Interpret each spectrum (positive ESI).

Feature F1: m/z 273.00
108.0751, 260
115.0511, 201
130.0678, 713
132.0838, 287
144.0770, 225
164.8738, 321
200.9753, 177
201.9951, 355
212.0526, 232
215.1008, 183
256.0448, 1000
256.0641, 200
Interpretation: Likely inorganic or metal-containing ion. A better scan would help confirm this. Eluted at 233 s.

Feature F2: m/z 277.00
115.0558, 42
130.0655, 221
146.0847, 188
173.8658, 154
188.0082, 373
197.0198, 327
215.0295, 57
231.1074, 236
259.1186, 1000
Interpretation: Likely inorganic or metal-containing ion. A better scan would help confirm this. Eluted at 235 s.

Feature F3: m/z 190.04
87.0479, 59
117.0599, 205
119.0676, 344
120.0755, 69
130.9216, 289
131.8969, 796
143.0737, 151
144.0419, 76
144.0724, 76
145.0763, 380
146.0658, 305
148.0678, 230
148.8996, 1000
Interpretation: Likely inorganic or metal-containing ion. A better scan would help confirm this. Eluted at 231 s.

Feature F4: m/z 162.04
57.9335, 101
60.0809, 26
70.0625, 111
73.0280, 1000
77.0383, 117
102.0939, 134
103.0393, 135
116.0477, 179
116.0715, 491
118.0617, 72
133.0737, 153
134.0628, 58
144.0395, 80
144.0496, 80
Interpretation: Low-mass fragments fit 103.0393 C4H7O3+, 73.0280 C3H5O2+. No formula scored well. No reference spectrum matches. Eluted at 233 s.

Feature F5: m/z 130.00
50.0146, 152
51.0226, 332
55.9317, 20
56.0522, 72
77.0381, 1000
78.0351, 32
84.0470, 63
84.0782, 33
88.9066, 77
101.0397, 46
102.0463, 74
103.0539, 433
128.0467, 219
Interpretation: Likely inorganic or metal-containing ion. A better scan would help confirm this. Eluted at 232 s.

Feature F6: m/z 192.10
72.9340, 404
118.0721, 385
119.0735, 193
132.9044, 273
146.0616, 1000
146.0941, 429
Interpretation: Likely inorganic or metal-containing ion. A better scan would help confirm this. Eluted at 234 s.

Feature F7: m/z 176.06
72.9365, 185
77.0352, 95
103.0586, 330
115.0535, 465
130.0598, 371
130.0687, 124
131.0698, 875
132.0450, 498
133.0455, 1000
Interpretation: Likely inorganic or metal-containing ion. A better scan would help confirm this. Eluted at 233 s.

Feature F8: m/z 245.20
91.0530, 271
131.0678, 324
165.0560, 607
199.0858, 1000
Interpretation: Likely inorganic or metal-containing ion. A better scan would help confirm this. Eluted at 233 s.

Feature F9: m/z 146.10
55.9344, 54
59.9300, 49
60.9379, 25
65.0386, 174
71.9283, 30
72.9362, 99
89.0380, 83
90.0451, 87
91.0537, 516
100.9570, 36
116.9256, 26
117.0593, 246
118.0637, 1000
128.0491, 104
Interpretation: Likely inorganic or metal-containing ion. A better scan would help confirm this. Eluted at 232 s.

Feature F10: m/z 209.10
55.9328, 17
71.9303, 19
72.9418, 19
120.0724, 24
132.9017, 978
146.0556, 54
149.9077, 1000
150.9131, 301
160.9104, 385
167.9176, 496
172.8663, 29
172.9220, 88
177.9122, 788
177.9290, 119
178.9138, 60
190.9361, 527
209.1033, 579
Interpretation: Likely inorganic or metal-containing ion. Eluted at 233 s.

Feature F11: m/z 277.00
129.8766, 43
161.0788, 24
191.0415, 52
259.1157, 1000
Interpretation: Likely inorganic or metal-containing ion. A better scan would help confirm this. Eluted at 232 s.

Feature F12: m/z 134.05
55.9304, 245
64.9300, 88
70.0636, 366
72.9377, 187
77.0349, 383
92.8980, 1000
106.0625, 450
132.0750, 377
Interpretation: Likely inorganic or metal-containing ion. A better scan would help confirm this. Eluted at 234 s.

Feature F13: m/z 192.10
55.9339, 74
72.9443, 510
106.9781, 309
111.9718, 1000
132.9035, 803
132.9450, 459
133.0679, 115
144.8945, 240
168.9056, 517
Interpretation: Likely inorganic or metal-containing ion. A better scan would help confirm this. Eluted at 231 s.

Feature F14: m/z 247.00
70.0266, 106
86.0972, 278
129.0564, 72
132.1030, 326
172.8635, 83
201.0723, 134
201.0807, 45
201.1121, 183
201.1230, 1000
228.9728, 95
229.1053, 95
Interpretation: Likely inorganic or metal-containing ion. A better scan would help confirm this. Eluted at 233 s.

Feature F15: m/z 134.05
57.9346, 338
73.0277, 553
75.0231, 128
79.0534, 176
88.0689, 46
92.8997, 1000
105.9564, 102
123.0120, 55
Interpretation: Likely inorganic or metal-containing ion. A better scan would help confirm this. Eluted at 231 s.

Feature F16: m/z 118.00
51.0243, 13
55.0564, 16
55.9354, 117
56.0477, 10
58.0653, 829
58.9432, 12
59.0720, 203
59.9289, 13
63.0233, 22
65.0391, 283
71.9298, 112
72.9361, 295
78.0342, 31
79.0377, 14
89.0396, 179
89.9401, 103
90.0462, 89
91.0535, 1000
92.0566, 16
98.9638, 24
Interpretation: Likely inorganic or metal-containing ion. A better scan would help confirm this. Eluted at 232 s.

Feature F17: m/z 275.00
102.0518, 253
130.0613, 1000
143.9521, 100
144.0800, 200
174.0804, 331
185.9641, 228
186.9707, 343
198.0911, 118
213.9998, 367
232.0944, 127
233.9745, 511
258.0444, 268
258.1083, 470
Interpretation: Likely inorganic or metal-containing ion. A better scan would help confirm this. Eluted at 233 s.

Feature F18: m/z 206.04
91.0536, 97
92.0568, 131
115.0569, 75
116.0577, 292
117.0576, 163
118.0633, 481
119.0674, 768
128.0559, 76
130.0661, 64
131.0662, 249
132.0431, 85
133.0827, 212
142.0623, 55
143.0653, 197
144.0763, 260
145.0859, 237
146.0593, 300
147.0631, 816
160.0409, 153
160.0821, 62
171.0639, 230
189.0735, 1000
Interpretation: Likely siloxane background ion. A better scan would help confirm this. Eluted at 231 s.

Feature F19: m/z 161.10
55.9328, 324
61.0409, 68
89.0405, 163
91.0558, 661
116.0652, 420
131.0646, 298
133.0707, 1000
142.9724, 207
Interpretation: Likely inorganic or metal-containing ion. A better scan would help confirm this. Eluted at 232 s.

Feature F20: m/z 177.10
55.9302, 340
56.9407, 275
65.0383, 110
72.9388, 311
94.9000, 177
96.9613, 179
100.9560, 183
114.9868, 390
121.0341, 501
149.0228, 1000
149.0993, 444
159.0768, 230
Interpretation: Low-mass fragments fit 65.0383 C5H5+. No formula scored well. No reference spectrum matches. Eluted at 232 s.

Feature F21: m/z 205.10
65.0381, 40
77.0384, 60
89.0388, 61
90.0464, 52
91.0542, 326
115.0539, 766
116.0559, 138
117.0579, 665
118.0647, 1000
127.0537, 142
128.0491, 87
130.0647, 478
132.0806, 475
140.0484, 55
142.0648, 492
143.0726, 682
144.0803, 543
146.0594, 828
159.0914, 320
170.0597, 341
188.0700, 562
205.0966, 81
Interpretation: Low-mass fragments fit 127.0537 C10H7+, 115.0539 C9H7+, 91.0542 C7H7+, 89.0388 C7H5+, 77.0384 C6H5+. Often a marker: 91.0542 (benzyl or tropylium); isomers are possible. No formula scored well. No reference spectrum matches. Eluted at 232 s.

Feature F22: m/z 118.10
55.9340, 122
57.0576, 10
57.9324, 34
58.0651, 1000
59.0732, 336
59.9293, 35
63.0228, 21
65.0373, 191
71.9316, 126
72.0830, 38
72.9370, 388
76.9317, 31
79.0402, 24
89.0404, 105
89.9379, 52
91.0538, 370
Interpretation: No formula scored well. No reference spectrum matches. Eluted at 232 s.

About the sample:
Organism: Mus musculus
Mass spectrometer: ABI Sciex 5600 TripleTOF
Genotype: Ahr heterozygous (Ahr+/-)
Treatment: none (chow diet)
Material: serum
Run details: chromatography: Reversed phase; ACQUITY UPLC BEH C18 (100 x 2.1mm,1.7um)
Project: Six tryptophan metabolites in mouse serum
